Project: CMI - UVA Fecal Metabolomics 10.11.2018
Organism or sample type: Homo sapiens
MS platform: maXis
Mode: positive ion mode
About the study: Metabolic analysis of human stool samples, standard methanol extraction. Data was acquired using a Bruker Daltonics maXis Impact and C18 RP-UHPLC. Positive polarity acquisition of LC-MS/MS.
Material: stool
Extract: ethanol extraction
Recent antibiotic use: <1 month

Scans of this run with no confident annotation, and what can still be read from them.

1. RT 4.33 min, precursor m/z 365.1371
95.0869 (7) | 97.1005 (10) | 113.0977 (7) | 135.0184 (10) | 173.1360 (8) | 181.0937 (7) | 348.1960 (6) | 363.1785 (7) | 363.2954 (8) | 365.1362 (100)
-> Tentative composition C20H22NaO5+. A better scan would help confirm this.

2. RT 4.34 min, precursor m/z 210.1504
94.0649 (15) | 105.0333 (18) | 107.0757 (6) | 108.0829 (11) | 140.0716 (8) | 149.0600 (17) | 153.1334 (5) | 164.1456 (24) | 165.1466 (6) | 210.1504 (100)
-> Tentative composition C12H20NO2+.

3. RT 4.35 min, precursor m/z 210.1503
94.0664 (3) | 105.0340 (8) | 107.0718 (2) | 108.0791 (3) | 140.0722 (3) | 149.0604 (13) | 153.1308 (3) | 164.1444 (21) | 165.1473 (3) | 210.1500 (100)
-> Ion formula C12H20NO2+; adduct and structure open. A better scan would help confirm this. Confidence 0.96.
Peaks: 94.0664 = C6H8N+; 105.0340 = C7H5O+; 164.1444 = C11H18N+ (CH2O2 lost); 210.1500 = C12H20NO2+ (precursor)

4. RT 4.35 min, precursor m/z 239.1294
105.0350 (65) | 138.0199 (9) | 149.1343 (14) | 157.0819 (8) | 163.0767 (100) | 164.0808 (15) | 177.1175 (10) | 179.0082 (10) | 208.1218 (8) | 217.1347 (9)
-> Tentative composition C13H19O4+.

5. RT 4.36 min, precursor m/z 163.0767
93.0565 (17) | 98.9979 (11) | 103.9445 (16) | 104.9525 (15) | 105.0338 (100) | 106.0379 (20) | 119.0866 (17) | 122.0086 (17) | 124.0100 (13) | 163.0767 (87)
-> Ion formula C10H11O2+; adduct and structure open. A better scan would help confirm this. Confidence 0.92.
Structure candidates, most likely first: Allyl benzoate, C=CCOC(=O)c1ccccc1 as [M+H]+ 0.30; Benzoylacetone, CC(=O)CC(=O)c1ccccc1 as [M+H]+ 0.09; 3-hydroxypropyl benzoate, O=C(OCCCO)c1ccccc1 as [M+H-H2O]+ 0.05; none of these 0.56
Peaks: 105.0338 = C7H5O+ (C3H6O lost); 119.0866 = C9H11+ (CO2 lost); 163.0767 = C10H11O2+ (precursor)

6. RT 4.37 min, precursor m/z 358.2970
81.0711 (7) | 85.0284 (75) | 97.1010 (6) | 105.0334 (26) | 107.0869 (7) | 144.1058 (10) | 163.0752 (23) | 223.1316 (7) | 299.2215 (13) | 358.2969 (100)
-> Tentative composition C20H40NO4+. Class: Fatty Acyls. Confidence 0.83.
Peaks: 81.0711 = C6H9+; 85.0284 = C4H5O2+; 97.1010 = C7H13+; 105.0334 = C7H5O+; 107.0869 = C8H11+; 163.0752 = C10H11O2+; 358.2969 = C20H40NO4+ (precursor)

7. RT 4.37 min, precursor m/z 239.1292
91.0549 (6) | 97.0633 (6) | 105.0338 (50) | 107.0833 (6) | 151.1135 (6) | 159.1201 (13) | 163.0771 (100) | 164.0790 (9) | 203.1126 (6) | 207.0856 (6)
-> Ion formula C13H19O4+; adduct and structure open. A better scan would help confirm this. Some main peaks are unassigned, so the spectrum may be mixed.

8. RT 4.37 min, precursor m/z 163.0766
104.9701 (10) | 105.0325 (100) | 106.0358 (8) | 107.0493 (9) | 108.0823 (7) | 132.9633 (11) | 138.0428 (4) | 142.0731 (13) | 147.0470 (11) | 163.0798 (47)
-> Tentative composition C10H11O2+. A better scan would help confirm this.

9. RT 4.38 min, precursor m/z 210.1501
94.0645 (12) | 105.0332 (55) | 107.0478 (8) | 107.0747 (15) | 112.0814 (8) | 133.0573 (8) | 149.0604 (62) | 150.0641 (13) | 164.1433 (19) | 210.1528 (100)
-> Losses from the precursor: CH2O2 to 164.1433. Formula: undetermined. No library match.

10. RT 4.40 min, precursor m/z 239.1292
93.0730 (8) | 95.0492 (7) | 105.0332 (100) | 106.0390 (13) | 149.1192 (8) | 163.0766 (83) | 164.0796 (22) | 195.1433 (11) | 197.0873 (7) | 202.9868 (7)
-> Ion C13H19O4+, likely [M+H]+ of C13H18O4; structure open. Class: Benzene and substituted derivatives. A better scan would help confirm this. Confidence 0.93.
Structure candidates for C13H18O4 [M+H]+, most likely first: 1-(2-hydroxypropoxy)propan-2-yl benzoate, CC(O)COCC(C)OC(=O)c1ccccc1 0.11; 3-(3-hydroxypropoxy)propyl benzoate, O=C(OCCCOCCCO)c1ccccc1 0.08; 2-(2-hydroxypropoxy)propyl benzoate, CC(O)COC(C)COC(=O)c1ccccc1 0.07; 1-(1-hydroxypropan-2-yloxy)propan-2-yl benzoate, CC(CO)OCC(C)OC(=O)c1ccccc1 0.05; 2-(1-hydroxypropan-2-yloxy)propyl benzoate, CC(CO)OC(C)COC(=O)c1ccccc1 0.04; none of these 0.65
Peaks: 95.0492 = C6H7O+; 105.0332 = C7H5O+; 163.0766 = C10H11O2+ (C3H8O2 lost)

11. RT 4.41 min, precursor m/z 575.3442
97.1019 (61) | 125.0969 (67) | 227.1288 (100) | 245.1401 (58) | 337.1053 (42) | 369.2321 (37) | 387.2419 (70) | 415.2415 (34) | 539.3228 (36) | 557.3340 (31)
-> Tentative composition C29H51O11+.
Peaks: 97.1019 = C7H13+; 125.0969 = C8H13O+; 227.1288 = C12H19O4+; 245.1401 = C12H21O5+; 539.3228 = C29H47O9+ (2 H2O lost); 557.3340 = C29H49O10+ (H2O lost)

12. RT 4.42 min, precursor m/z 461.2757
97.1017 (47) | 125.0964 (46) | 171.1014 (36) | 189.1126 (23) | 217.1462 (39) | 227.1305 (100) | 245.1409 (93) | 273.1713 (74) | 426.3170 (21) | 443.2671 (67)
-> Tentative composition C23H41O9+. A better scan would help confirm this.

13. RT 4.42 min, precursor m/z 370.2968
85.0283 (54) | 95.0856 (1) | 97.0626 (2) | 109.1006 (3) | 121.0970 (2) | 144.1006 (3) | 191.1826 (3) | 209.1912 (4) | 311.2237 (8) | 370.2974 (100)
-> Ion formula C21H40NO4+; adduct and structure open. A better scan would help confirm this. Confidence 0.97.
Peaks: 85.0283 = C4H5O2+; 109.1006 = C8H13+; 209.1912 = C14H25O+; 311.2237 = C18H31O4+ (C3H9N lost); 370.2974 = C21H40NO4+ (precursor)

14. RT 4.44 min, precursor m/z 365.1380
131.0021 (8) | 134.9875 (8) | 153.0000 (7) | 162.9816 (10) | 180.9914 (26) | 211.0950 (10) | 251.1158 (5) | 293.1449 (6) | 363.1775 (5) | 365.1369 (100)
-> Tentative composition C20H22NaO5+. A better scan would help confirm this.

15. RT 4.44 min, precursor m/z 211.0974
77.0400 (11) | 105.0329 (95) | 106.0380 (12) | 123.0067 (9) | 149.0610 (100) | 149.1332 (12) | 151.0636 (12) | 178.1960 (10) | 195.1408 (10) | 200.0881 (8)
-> Likely 2-(2-Hydroxyethoxy)ethyl benzoate, O=C(OCCOCCO)c1ccccc1 (C11H14O4, [M+H]+). Class: Benzene and substituted derivatives. A better scan would help confirm this. Confidence 0.71.
Structure candidates for C11H14O4 [M+H]+, most likely first: 2-(2-Hydroxyethoxy)ethyl benzoate, O=C(OCCOCCO)c1ccccc1 0.71; none of these 0.29
Peaks: 105.0329 = C7H5O+ benzoyl; 149.0610 = C9H9O2+ (*CCOC(=O)c1ccccc1)

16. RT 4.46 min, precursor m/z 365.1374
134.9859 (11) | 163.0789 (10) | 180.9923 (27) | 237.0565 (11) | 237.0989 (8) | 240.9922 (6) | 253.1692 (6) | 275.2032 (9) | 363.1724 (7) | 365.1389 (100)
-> Tentative composition C20H22NaO5+. A better scan would help confirm this.

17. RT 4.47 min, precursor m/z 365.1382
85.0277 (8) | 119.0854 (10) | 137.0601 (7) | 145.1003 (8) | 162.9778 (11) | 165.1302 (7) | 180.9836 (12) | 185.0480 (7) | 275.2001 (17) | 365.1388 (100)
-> Tentative composition C20H22NaO5+. A better scan would help confirm this.

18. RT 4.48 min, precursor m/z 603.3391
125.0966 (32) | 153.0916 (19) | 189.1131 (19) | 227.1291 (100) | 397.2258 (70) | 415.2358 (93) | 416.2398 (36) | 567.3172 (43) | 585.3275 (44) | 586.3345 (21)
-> Tentative composition C30H51O12+.
Peaks: 125.0966 = C8H13O+; 153.0916 = C9H13O2+; 189.1131 = C9H17O4+; 227.1291 = C12H19O4+; 415.2358 = C21H35O8+; 567.3172 = C30H47O10+ (2 H2O lost); 585.3275 = C30H49O11+ (H2O lost); 586.3345 = C30H50O11+•

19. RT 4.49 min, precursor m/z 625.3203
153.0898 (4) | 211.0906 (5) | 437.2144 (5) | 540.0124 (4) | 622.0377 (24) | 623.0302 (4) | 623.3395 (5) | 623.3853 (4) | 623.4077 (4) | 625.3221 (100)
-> Tentative composition C30H50NaO12+. A better scan would help confirm this.

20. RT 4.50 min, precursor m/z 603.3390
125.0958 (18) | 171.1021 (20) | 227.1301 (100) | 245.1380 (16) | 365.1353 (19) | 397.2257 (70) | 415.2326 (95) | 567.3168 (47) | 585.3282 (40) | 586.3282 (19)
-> Tentative composition C30H51O12+. A better scan would help confirm this.

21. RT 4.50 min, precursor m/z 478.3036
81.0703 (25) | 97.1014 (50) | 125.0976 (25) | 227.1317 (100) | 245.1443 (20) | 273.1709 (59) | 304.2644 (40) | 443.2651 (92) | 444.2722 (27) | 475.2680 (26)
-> Tentative composition C23H44NO9+. This ion alone may not settle the call. Confidence 0.63.
Peaks: 81.0703 = C6H9+; 97.1014 = C7H13+; 227.1317 = C15H17NO+•; 273.1709 = C14H25O5+; 304.2644 = C20H34NO+; 443.2651 = C23H39O8+ (H2O + NH3 lost); 444.2722 = C23H40O8+•

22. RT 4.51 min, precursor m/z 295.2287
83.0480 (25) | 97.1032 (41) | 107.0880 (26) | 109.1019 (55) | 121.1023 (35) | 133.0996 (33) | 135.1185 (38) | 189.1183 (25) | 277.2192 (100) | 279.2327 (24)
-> Ion formula C18H31O3+; adduct and structure open. Some main peaks are unassigned, so the spectrum may be mixed.

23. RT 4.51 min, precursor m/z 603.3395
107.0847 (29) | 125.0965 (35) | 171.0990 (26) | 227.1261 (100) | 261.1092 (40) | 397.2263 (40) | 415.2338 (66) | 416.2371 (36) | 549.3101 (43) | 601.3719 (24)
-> Tentative composition C30H51O12+. A better scan would help confirm this.

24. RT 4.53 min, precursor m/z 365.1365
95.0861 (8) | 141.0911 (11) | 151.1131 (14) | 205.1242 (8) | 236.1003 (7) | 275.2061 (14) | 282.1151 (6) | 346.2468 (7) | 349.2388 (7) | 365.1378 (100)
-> Tentative composition C20H22NaO5+. A better scan would help confirm this.

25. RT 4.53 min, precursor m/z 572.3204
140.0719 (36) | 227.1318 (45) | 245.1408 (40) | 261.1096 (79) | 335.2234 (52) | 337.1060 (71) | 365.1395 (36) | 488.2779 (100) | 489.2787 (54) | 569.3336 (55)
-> Formula: undetermined. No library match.

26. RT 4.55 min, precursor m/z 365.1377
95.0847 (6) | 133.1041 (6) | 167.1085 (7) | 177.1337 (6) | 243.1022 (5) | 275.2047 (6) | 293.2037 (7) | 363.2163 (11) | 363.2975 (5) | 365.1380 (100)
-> Tentative composition C20H22NaO5+. A better scan would help confirm this.

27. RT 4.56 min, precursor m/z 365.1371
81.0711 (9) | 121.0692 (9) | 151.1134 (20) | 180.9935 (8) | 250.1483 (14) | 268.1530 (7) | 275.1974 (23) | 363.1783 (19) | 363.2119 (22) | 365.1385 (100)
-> Tentative composition C20H22NaO5+. A better scan would help confirm this.

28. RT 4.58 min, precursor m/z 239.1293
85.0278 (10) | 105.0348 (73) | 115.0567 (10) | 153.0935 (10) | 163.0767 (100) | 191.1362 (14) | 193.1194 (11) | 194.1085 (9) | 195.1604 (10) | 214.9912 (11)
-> Ion C13H19O4+, likely [M+H]+ of C13H18O4; structure open. Class: Benzene and substituted derivatives. Confidence 0.74.
Peaks: 85.0278 = C4H5O2+; 105.0348 = C7H5O+; 163.0767 = C10H11O2+ (C3H8O2 lost)

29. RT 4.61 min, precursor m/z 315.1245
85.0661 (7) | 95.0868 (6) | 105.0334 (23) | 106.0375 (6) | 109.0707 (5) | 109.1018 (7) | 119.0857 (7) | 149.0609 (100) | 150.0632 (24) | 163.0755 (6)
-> [M+H]+ of C18H18O5; a weak lead is Diethylene glycol dibenzoate, O=C(OCCOCCOC(=O)c1ccccc1)c1ccccc1 or something close to it. Confidence 0.59.
Structure candidates for C18H18O5 [M+H]+, most likely first: Diethylene glycol dibenzoate, O=C(OCCOCCOC(=O)c1ccccc1)c1ccccc1 0.43; none of these 0.57
Peaks: 85.0661 = C5H9O+; 95.0868 = C7H11+; 105.0334 = C7H5O+; 109.1018 = C8H13+; 119.0857 = C9H11+; 149.0609 = C9H9O2+; 163.0755 = C10H11O2+

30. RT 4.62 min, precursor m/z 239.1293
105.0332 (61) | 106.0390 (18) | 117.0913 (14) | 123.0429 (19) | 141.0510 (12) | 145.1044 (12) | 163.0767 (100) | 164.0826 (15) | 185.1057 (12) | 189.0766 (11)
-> Ion C13H19O4+, likely [M+H]+ of C13H18O4; structure open. Confidence 0.88.
Structure candidates for C13H18O4 [M+H]+, most likely first: 1-(2-hydroxypropoxy)propan-2-yl benzoate, CC(O)COCC(C)OC(=O)c1ccccc1 0.31; 1-(1-hydroxypropan-2-yloxy)propan-2-yl benzoate, CC(CO)OCC(C)OC(=O)c1ccccc1 0.08; none of these 0.61
Peaks: 105.0332 = C7H5O+; 117.0913 = C6H13O2+; 163.0767 = C10H11O2+ (C3H8O2 lost)

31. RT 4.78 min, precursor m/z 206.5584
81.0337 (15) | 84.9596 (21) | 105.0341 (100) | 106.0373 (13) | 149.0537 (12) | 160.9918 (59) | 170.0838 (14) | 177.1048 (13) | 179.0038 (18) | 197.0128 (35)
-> Formula: undetermined. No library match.

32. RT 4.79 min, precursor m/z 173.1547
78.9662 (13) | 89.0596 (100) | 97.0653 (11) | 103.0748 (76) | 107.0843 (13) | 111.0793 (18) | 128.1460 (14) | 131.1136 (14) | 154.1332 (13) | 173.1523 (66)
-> Small ions: 89.0596 C4H9O2+. Possible markers: 89.0596 (polyethylene glycol unit). Formula: undetermined. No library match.

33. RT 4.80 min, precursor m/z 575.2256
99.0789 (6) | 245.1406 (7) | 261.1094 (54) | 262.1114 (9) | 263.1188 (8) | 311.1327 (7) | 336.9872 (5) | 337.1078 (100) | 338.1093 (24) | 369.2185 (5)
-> Tentative composition C31H36NaO9+. Confidence 0.60.
Peaks: 337.1078 = C20H17O5+

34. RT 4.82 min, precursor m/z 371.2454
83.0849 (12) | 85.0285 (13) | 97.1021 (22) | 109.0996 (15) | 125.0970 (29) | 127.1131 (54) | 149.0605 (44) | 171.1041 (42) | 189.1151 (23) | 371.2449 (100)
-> Tentative composition C20H35O6+. A better scan would help confirm this. Confidence 0.78.
Peaks: 83.0849 = C6H11+; 85.0285 = C4H5O2+; 97.1021 = C7H13+; 125.0970 = C8H13O+; 127.1131 = C8H15O+; 149.0605 = C9H9O2+; 371.2449 = C20H35O6+ (precursor)
